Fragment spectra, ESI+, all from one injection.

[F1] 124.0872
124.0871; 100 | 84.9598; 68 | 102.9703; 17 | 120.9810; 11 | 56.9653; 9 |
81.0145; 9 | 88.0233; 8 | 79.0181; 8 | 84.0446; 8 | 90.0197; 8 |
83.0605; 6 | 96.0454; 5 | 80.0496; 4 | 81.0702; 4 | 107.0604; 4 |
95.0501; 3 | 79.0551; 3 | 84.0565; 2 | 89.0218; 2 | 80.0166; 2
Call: Tentative composition C6H10N3+. RT 224 s.

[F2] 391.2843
355.2631; 100 C24H35O2+ | 159.1168; 33 C12H15+ | 356.2665; 33 | 373.2736; 21 C24H37O3+ | 161.1325; 19 C12H17+ |
337.2521; 17 C24H33O+ | 147.1169; 17 C11H15+ | 81.0700; 15 C6H9+ | 173.1326; 12 C13H17+ | 145.1013; 12 C11H13+ |
135.1170; 12 C10H15+ | 199.1484; 10 C15H19+ | 109.1013; 10 C8H13+ | 95.0855; 10 C7H11+ | 133.1013; 10 C10H13+ |
213.1640; 10 C16H21+ | 105.0699; 10 C8H9+ | 107.0856; 9 C8H11+ | 121.1012; 9 C9H13+ | 185.1327; 8 C14H17+ |
119.0857; 8 C9H11+ | 374.2772; 8 | 319.2415; 7 C24H31+ | 175.1483; 7 C13H19+ | 149.1326; 7 C11H17+ |
193.1227; 6 C12H17O2+ | 93.0699; 6 C7H9+ | 181.1224; 6 C11H17O2+ | 131.0857; 6 C10H11+ | 101.0598; 6 C5H9O2+ |
207.1382; 6 C13H19O2+ | 99.0440; 6 C5H7O2+ | 255.2098; 5 C19H27+ | 195.1381; 5 C12H19O2+ | 160.1201; 5 |
149.0233; 5 C8H5O3+
Call: Likely cholic acid, CC(CCC(=O)O)C1CCC2C3C(O)CC4CC(O)CCC4(C)C3CC(O)C12C or a close isomer (C24H40O5, [M+H-H2O]+). Class: Steroids and steroid derivatives. RT 239 s.
Candidates, with the chance of each: cholic acid, CC(CCC(=O)O)C1CCC2C3C(O)CC4CC(O)CCC4(C)C3CC(O)C12C as [M+H-H2O]+ (35%); CC(CCC(=O)O)C1CCC2C3CCC4CC(O)CCC4(C)C34OC4CC12C as [M+H]+ (4%); 3beta-Hydroxy-11-oxo-5beta-cholan-24-oic Acid, CC(CCC(=O)O)C1CCC2C3CCC4CC(O)CCC4(C)C3C(=O)CC12C as [M+H]+ (4%); CC(CCC(=O)O)C1CCC2C3C(O)CC4CC(O)CCC4(C)C3C(O)CC12C as [M+H-H2O]+ (4%); 3alpha,12alpha,15alpha-Trihydroxy-5beta-cholan-24-oic Acid, CC(CCC(=O)O)C1CC(O)C2C3CCC4CC(O)CCC4(C)C3CC(O)C12C as [M+H-H2O]+ (4%); other (49%)

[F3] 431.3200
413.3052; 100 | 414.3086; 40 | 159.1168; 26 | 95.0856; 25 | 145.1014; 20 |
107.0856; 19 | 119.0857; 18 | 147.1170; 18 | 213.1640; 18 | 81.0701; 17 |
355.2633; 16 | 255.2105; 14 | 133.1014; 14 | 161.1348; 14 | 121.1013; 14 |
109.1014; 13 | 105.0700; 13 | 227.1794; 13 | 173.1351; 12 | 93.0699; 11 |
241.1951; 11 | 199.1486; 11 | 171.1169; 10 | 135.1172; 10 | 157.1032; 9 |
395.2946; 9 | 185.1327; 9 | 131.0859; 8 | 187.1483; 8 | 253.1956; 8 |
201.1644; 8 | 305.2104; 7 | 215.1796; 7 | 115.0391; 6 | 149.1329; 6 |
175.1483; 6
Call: By mass alone: 171.1169 C13H15+, 159.1168 C12H15+, 149.1329 C11H17+, 147.1170 C11H15+, 145.1014 C11H13+, 135.1172 C10H15+, 133.1014 C10H13+, 131.0859 C10H11+, 121.1013 C9H13+, 119.0857 C9H11+, 115.0391 C5H7O3+, 109.1014 C8H13+, 107.0856 C8H11+, 105.0700 C8H9+, 95.0856 C7H11+, 93.0699 C7H9+, 81.0701 C6H9+. RT 236 s.

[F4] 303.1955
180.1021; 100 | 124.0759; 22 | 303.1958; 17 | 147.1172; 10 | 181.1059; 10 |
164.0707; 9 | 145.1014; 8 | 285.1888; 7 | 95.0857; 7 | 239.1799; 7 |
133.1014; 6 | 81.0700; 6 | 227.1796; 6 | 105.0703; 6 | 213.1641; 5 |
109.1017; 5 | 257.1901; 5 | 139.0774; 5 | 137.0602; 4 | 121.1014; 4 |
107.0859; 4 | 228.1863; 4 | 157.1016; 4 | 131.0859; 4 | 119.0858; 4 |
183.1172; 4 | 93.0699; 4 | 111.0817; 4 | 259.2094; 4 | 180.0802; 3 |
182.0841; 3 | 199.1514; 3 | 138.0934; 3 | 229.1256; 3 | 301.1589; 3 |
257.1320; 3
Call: Tentative composition C19H27O3+. Some main peaks are unassigned, so the spectrum may be mixed. RT 212 s.

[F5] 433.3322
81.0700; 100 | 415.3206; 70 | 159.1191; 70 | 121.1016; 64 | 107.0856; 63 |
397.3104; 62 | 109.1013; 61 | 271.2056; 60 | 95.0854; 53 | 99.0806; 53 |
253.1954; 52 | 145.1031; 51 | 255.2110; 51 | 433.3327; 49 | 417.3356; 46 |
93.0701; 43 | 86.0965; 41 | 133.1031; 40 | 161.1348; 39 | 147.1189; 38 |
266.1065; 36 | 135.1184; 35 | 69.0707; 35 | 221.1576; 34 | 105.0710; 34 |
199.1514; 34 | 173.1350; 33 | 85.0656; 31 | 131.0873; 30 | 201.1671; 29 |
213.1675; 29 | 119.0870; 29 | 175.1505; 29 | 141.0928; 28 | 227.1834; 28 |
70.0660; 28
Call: Precursor loses H2O to 415.3206, 2 H2O to 397.3104. By mass alone: 121.1016 C9H13+, 109.1013 C8H13+, 107.0856 C8H11+, 105.0710 C8H9+, 95.0854 C7H11+, 93.0701 C7H9+, 86.0965 C5H12N+, 85.0656 C5H9O+, 81.0700 C6H9+, 70.0660 C4H8N+, 69.0707 C5H9+. RT 213 s.

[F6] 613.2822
462.2677; 100 | 337.2522; 55 | 480.2784; 53 | 126.0221; 51 C2H8NO3S+ | 463.2711; 31 |
319.2417; 29 | 227.1432; 23 C16H19O+ | 209.1326; 21 | 481.2817; 19 | 498.2892; 18 C23H48NO6S2+ |
338.2554; 17 | 208.0641; 14 C7H14NO4S+ | 199.1484; 12 C15H19+ | 159.1169; 12 C12H15+ | 213.1640; 10 C16H21+ |
320.2450; 8 | 464.2690; 6 C22H42NO7S+ | 227.1779; 6 | 516.2992; 6 C26H46NO7S+ | 499.2916; 6 |
225.1640; 5 C17H21+ | 241.1588; 5 C17H21O+ | 185.1329; 5 C14H17+ | 211.1483; 5 C16H19+ | 147.1169; 4 C11H15+ |
145.1014; 4 C11H13+ | 228.1464; 4 | 210.1365; 4 | 135.1171; 4 C10H15+ | 107.0855; 4 C8H11+ |
161.1327; 4 | 133.1015; 4 | 157.1010; 4 | 229.1590; 4 | 241.1950; 4 |
223.1484; 4
Call: Tentatively 3-Sulfocholyltaurine, CC(CCC(=O)NCCS(=O)(=O)O)C1CCC2C3C(O)CC4CC(OS(=O)(=O)O)CCC4(C)C3CC(O)C12C or a related isomer (C26H45NO10S2, [M+NH4]+). Class: Steroids and steroid derivatives. RT 212 s.
Candidates for C26H45NO10S2 [M+NH4]+, with the chance of each: 3-Sulfocholyltaurine, CC(CCC(=O)NCCS(=O)(=O)O)C1CCC2C3C(O)CC4CC(OS(=O)(=O)O)CCC4(C)C3CC(O)C12C (28%); CC(CCC(=O)NCCS(=O)(=O)O)C1CCC2C3C(OS(=O)(=O)O)CC4CC(O)CCC4(C)C3CC(O)C12C (14%); CC(CCC(=O)NCCS(=O)(=O)O)C1CCC2C3C(O)CC4CC(O)CCC4(C)C3CC(OS(=O)(=O)O)C12C (in silico) (3%); other (55%)

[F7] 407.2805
355.2631; 100 | 353.2476; 75 C24H33O2+ | 159.1169; 46 C12H15+ | 371.2583; 44 C24H35O3+ | 147.1171; 28 C11H15+ |
373.2735; 27 | 335.2364; 26 C24H31O+ | 354.2512; 25 | 81.0701; 22 C6H9+ | 95.0856; 22 C7H11+ |
161.1325; 22 C12H17+ | 135.1171; 21 C10H15+ | 157.1012; 19 C12H13+ | 337.2523; 18 | 389.2695; 17 C24H37O4+ |
145.1014; 17 C11H13+ | 133.1014; 16 C10H13+ | 109.1012; 16 C8H13+ | 372.2616; 16 | 199.1485; 15 C15H19+ |
121.1014; 15 C9H13+ | 173.1325; 14 C13H17+ | 213.1641; 14 C16H21+ | 119.0858; 14 C9H11+ | 105.0700; 14 C8H9+ |
107.0856; 14 C8H11+ | 185.1330; 13 C14H17+ | 93.0700; 12 C7H9+ | 131.0857; 11 C10H11+ | 149.1327; 11 C11H17+ |
197.1329; 10 C15H17+ | 175.1119; 10 C12H15O+ | 211.1481; 10 C16H19+ | 177.1278; 10 C12H17O+ | 343.2639; 10 C23H35O2+ |
336.2403; 9
Call: Composition C24H39O5+; not identified further. Class: Steroids and steroid derivatives. RT 253 s.

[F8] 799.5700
355.2631; 100 C24H35O2+ | 373.2737; 51 C24H37O3+ | 356.2665; 27 | 374.2767; 15 | 159.1168; 12 C12H15+ |
337.2523; 10 C24H33O+ | 391.2838; 7 C24H39O4+ | 147.1169; 6 C11H15+ | 213.1638; 6 C16H21+ | 145.1014; 5 C11H13+ |
161.1325; 5 C12H17+ | 199.1486; 5 C15H19+ | 173.1326; 5 C13H17+ | 133.1015; 5 C10H13+ | 105.0699; 4 C8H9+ |
121.1014; 4 C9H13+ | 107.0854; 4 C8H11+ | 135.1171; 4 C10H15+ | 319.2411; 4 | 374.2029; 4 |
95.0855; 4 | 81.0699; 4 | 261.1848; 4 | 119.0857; 3 | 372.2612; 3 |
227.1790; 3 | 131.0858; 3 | 241.1951; 3 | 215.1798; 3 | 371.2589; 3 |
193.1228; 3 | 245.1531; 3 | 207.1385; 3 | 181.1227; 3 | 249.1850; 3 |
255.2110; 3
Call: Tentative composition C48H79O9+. Another ion of the same compound would help confirm this. RT 249 s.

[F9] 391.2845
355.2630; 100 C24H35O2+ | 159.1168; 54 C12H15+ | 373.2736; 44 C24H37O3+ | 356.2664; 36 | 105.0699; 23 C8H9+ |
337.2521; 21 C24H33O+ | 133.1013; 20 C10H13+ | 81.0700; 15 C6H9+ | 374.2769; 15 | 145.1013; 15 C11H13+ |
161.1325; 15 C12H17+ | 147.1170; 14 C11H15+ | 199.1484; 14 C15H19+ | 173.1327; 13 C13H17+ | 95.0855; 13 C7H11+ |
107.0855; 12 C8H11+ | 135.1170; 10 C10H15+ | 131.0857; 10 C10H11+ | 213.1639; 10 C16H21+ | 319.2418; 8 C24H31+ |
391.2844; 8 C24H39O4+ (precursor) | 119.0856; 8 C9H11+ | 121.1013; 8 C9H13+ | 338.2555; 8 | 185.1326; 7 C14H17+ |
160.1201; 7 | 109.1012; 7 C8H13+ | 93.0698; 6 C7H9+ | 149.1326; 6 C11H17+ | 175.1482; 6 C13H19+ |
187.1482; 6 C14H19+ | 227.1793; 5 C17H23+ | 157.1013; 5 C12H13+ | 177.1276; 5 C12H17O+ | 195.1380; 5 C12H19O2+ |
67.0545; 5 C5H7+
Call: Likely cholic acid, CC(CCC(=O)O)C1CCC2C3C(O)CC4CC(O)CCC4(C)C3CC(O)C12C or a close isomer (C24H40O5, [M+H-H2O]+). Class: Steroids and steroid derivatives. RT 250 s.
Candidates, with the chance of each: cholic acid, CC(CCC(=O)O)C1CCC2C3C(O)CC4CC(O)CCC4(C)C3CC(O)C12C as [M+H-H2O]+ (35%); CC(CCC(=O)O)C1CCC2C3CCC4CC(O)CCC4(C)C34OC4CC12C as [M+H]+ (4%); 3beta-Hydroxy-11-oxo-5beta-cholan-24-oic Acid, CC(CCC(=O)O)C1CCC2C3CCC4CC(O)CCC4(C)C3C(=O)CC12C as [M+H]+ (4%); CC(CCC(=O)O)C1CCC2C3C(O)CC4CC(O)CCC4(C)C3C(O)CC12C as [M+H-H2O]+ (4%); 3alpha,12alpha,15alpha-Trihydroxy-5beta-cholan-24-oic Acid, CC(CCC(=O)O)C1CC(O)C2C3CCC4CC(O)CCC4(C)C3CC(O)C12C as [M+H-H2O]+ (4%); other (49%)

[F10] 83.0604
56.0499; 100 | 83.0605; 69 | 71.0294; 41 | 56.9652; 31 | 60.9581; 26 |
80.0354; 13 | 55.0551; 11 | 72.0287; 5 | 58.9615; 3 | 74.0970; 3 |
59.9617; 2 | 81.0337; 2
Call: Composition C4H7N2+; not identified further. This scan alone may not settle the call. RT 229 s.

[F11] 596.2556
126.0221; 100 C2H8NO3S+ | 462.2675; 94 C22H40NO9+ | 337.2521; 80 C24H33O+ | 319.2416; 40 C24H31+ | 209.1326; 39 C16H17+ |
227.1431; 36 C16H19O+ | 463.2708; 32 | 208.0639; 23 C7H14NO4S+ | 159.1168; 22 C12H15+ | 338.2552; 22 |
199.1484; 20 C15H19+ | 480.2782; 18 | 213.1639; 16 C16H21+ | 320.2451; 12 | 227.1780; 11 C17H23+ |
107.0856; 10 C8H11+ | 185.1327; 10 C14H17+ | 211.1483; 10 C16H19+ | 147.1169; 9 C11H15+ | 225.1637; 9 C17H21+ |
157.1011; 8 C12H13+ | 145.1012; 8 C11H13+ | 133.1013; 8 C10H13+ | 135.1170; 8 C10H15+ | 161.1324; 7 C12H17+ |
241.1586; 7 C17H21O+ | 481.2809; 7 | 229.1588; 7 C16H21O+ | 228.1464; 7 | 223.1481; 6 C17H19+ |
183.1169; 6 C14H15+ | 95.0855; 6 C7H11+ | 210.1362; 6 | 81.0700; 6 C6H9+ | 241.1952; 6 C18H25+ |
105.0700; 6 C8H9+
Call: Tentatively 3-Sulfocholyltaurine, CC(CCC(=O)NCCS(=O)(=O)O)C1CCC2C3C(O)CC4CC(OS(=O)(=O)O)CCC4(C)C3CC(O)C12C or a related isomer (C26H45NO10S2, [M+H]+). Class: Steroids and steroid derivatives. RT 212 s.
Candidates for C26H45NO10S2 [M+H]+, with the chance of each: 3-Sulfocholyltaurine, CC(CCC(=O)NCCS(=O)(=O)O)C1CCC2C3C(O)CC4CC(OS(=O)(=O)O)CCC4(C)C3CC(O)C12C (40%); CC(CCC(=O)NCCS(=O)(=O)O)C1CCC2C3C(OS(=O)(=O)O)CC4CC(O)CCC4(C)C3CC(O)C12C (13%); CC(CCC(=O)NCCS(=O)(=O)O)C1CCC2C3C(OS(=O)(=O)O)C(O)C4CC(O)CCC4(C)C3CCC12C (6%); other (41%)

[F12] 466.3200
371.2584; 100 C24H35O3+ | 353.2473; 62 C24H33O2+ | 139.0504; 38 | 301.1538; 34 C14H23NO6+• | 372.2622; 34 |
355.2620; 30 C24H35O2+ | 325.0999; 27 | 95.0865; 25 C7H11+ | 389.2696; 23 C24H37O4+ | 228.0479; 21 |
70.0654; 21 C4H8N+ | 60.0448; 20 C2H6NO+ | 81.0709; 19 C6H9+ | 69.0338; 19 C4H5O+ | 121.1029; 18 |
147.1172; 18 C11H15+ | 145.1012; 18 C11H13+ | 119.0858; 18 C9H11+ | 109.1014; 18 C8H13+ | 159.1191; 17 |
255.2146; 17 | 274.0575; 17 | 107.0855; 16 C8H11+ | 354.2513; 16 | 133.1029; 15 |
335.2425; 15 C17H35O6+ | 173.1346; 14 | 135.1186; 14 | 157.1035; 14 | 86.0974; 14 C5H12N+ |
271.2103; 13 | 213.1673; 13 | 93.0709; 12 C7H9+ | 126.0238; 11 | 199.1516; 11 |
99.0817; 11
Call: Tentatively glycohyocholic acid, CC(CCC(=O)NCC(=O)O)C1CCC2C3C(O)C(O)C4CC(O)CCC4(C)C3CCC12C or a related isomer (C26H43NO6, [M+H]+). This scan alone may not settle the call. RT 223 s.

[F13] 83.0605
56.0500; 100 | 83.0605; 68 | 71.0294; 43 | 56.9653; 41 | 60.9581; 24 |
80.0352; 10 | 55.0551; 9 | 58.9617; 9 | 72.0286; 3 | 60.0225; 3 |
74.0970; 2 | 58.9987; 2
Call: Composition C4H7N2+; not identified further. This scan alone may not settle the call. RT 251 s.

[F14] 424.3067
371.2583; 100 C24H35O3+ | 353.2476; 70 C24H33O2+ | 372.2618; 31 | 354.2507; 22 | 355.2628; 22 |
389.2691; 16 C24H37O4+ | 373.2724; 14 | 335.2370; 11 C24H31O+ | 245.1533; 8 | 159.1168; 7 C12H15+ |
95.0857; 7 C7H11+ | 145.1015; 7 C11H13+ | 147.1172; 7 C11H15+ | 197.1327; 6 C15H17+ | 271.1689; 6 |
107.0857; 5 C8H11+ | 424.3056; 5 C24H42NO5+ (precursor) | 390.2744; 5 | 101.0599; 5 C5H9O2+ | 121.1014; 5 C9H13+ |
81.0701; 5 C6H9+ | 259.1693; 5 | 199.1487; 5 C15H19+ | 157.1011; 4 C12H13+ | 105.0700; 4 C8H9+ |
133.1014; 4 C10H13+ | 109.1015; 4 C8H13+ | 173.1351; 4 | 317.2269; 4 | 211.1480; 4 |
336.2404; 4 | 135.1168; 4 | 227.1429; 4 | 161.1328; 4 | 93.0699; 4 |
119.0856; 4
Call: Likely 3-alpha-7-beta-12-keto, CC(CCC(=O)O)C1CCC2C3C(O)CC4CC(O)CCC4(C)C3CC(=O)C12C or a close isomer (C24H38O5, [M+NH4]+). Class: Steroids and steroid derivatives. This scan alone may not settle the call. RT 253 s.
Candidates for C24H38O5 [M+NH4]+, with the chance of each: 3-alpha-7-beta-12-keto, CC(CCC(=O)O)C1CCC2C3C(O)CC4CC(O)CCC4(C)C3CC(=O)C12C (32%); CC(CCC(=O)O)C1CCC2C3C(O)CC4CC(O)CCC4(C)C3C(=O)CC12C (12%); CC(CCC(=O)O)C1CCC2C3CCC4CC(O)CCC4(C)C3CC(=O)OC12C (8%); CC(CCC(=O)O)C1CCC2C3C(=O)C(O)C4CC(O)CCC4(C)C3CCC12C (7%); CC(CCC(=O)O)C1CCC2C3OC(=O)CC4CC(O)CCC4(C)C3CCC12C (5%); other (36%)

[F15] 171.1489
171.1492; 100 C9H19N2O+ (precursor) | 89.0710; 81 C3H9N2O+ | 72.0446; 57 C3H6NO+ | 150.0142; 17 | 83.0857; 17 C6H11+ |
148.9771; 15 | 122.0195; 11 | 55.0547; 8 C4H7+ | 130.9666; 7 | 125.9621; 3 |
67.0549; 2 | 97.1021; 2 | 69.0704; 2 | 132.0045; 2 | 90.0748; 2 |
109.1021; 2 | 143.0869; 2 | 81.0708; 2 | 112.0768; 2
Call: [M+H]+ of C9H18N2O; best candidate, uncertain: 3-Cyclohexyl-1,1-dimethylurea, CN(C)C(=O)NC1CCCCC1. Class: Organic carbonic acids and derivatives. RT 221 s.
Candidates for C9H18N2O [M+H]+, with the chance of each: 3-Cyclohexyl-1,1-dimethylurea, CN(C)C(=O)NC1CCCCC1 (63%); other (37%)

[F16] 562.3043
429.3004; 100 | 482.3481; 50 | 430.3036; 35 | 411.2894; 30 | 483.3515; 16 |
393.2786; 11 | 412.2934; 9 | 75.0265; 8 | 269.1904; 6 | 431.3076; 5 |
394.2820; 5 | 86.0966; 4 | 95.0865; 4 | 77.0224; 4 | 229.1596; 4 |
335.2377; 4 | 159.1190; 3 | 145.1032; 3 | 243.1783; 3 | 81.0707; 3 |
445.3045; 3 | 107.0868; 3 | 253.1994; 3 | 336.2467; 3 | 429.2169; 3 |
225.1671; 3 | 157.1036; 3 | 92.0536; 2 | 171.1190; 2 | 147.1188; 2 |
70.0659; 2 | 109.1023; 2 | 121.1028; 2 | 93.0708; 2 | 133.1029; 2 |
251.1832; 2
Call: Tentative composition C27H48NO9S+. RT 230 s.

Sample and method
Organism: Mus musculus
Instrument: Q Exactive
Preparation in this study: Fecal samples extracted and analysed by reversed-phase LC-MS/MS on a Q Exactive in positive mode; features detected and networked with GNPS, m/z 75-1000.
Genotype: Ldlr knockout
Treatment: air (control)
Health: healthy
Medium: high-fat diet
Time: age 15.5 weeks
Material: feces
Method: RPLC positive mode Q Exactive
Title: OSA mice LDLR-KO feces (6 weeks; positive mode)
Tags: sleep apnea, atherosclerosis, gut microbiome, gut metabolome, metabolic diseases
